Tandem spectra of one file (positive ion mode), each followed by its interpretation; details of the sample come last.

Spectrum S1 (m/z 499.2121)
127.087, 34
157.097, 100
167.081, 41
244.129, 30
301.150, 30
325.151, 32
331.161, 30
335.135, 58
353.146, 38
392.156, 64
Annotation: Likely formula C20H30N6O9 ([M+H]+, ion C20H31N6O9+). Class: Polypeptides. This scan alone may not settle the call. It comes off at 41 s.
Peak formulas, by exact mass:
392.156 = C17H22N5O6+ (loss of C3H9NO3)
353.146 = C15H21N4O6+ (loss of C5H10N2O3)
331.161 = C13H23N4O6+ (loss of C7H8N2O3)
244.129 = C10H18N3O4+
167.081 = C8H11N2O2+
157.097 = C7H13N2O2+
127.087 = C6H11N2O+
Structure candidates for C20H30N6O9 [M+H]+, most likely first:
CC(NC(=O)CNC(=O)C(CO)NC(=O)C1CCCN1C(=O)CNC(=O)C1CCC(=O)N1)C(=O)O (in silico), p=0.13
none of these, p=0.87

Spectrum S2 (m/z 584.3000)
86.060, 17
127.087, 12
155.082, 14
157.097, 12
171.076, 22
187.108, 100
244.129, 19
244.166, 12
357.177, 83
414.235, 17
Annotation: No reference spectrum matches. No confident formula. Small ions: 171.076 C7H11N2O3+, 127.087 C6H11N2O+, 86.060 C4H8NO+. It comes off at 37 s.

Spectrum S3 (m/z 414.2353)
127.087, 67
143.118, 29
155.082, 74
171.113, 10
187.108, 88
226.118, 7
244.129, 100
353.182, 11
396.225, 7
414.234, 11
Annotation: [M+H]+ of C18H31N5O6; probably CC(N)C(=O)NC(C(=O)NCC(=O)N1CCCC1C(=O)NC(C)C(=O)O)C(C)C or a near isomer. It comes off at 40 s.
Peak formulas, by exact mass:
414.234 = C18H32N5O6+ (precursor)
396.225 = C18H30N5O5+ (loss of H2O)
353.182 = C16H25N4O5+ (loss of C2H7NO)
244.129 = C10H18N3O4+ (loss of C8H14N2O2)
226.118 = C10H16N3O3+ (loss of C8H16N2O3)
187.108 = C8H15N2O3+
171.113 = C8H15N2O2+
155.082 = C7H11N2O2+
143.118 = C7H15N2O+
127.087 = C6H11N2O+
Structure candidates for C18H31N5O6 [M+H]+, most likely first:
CC(N)C(=O)NC(C(=O)NCC(=O)N1CCCC1C(=O)NC(C)C(=O)O)C(C)C, p=0.73
none of these, p=0.27

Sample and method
Instrument: Q Exactive
Preparation in this study: Bacteria grown on solid KB agar; agar extracts analysed by LC-MS/MS on a Q Exactive.
Study design: Interaction between Pseudomonas sp. 1606 and Bacillus velezensis FZB42 grown on solid KB medium. Monocultures, co-cultures with FZB42 and mutants, and interaction areas were sampled at 24 h and 48 h.
Run details: run type: medium control; medium: KB agar
Title: Pseud Bac interaction
Keywords: Bacterial interactions
MassIVE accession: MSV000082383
